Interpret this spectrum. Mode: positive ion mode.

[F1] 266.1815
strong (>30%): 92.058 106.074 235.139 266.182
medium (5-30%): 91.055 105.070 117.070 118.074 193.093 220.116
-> Ion formula probably C19H22N+. The selected precursor is its M+2 isotope peak. Observed at 373 s.

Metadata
Source: Mus musculus
MS platform: Q Exactive
Study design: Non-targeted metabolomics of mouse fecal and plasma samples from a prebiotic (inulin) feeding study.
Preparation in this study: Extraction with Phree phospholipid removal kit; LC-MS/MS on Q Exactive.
Extract: Phree phospholipid removal kit
Treatment: inulin prebiotic
Material: plasma
Study: Plasma and Fecal Samples
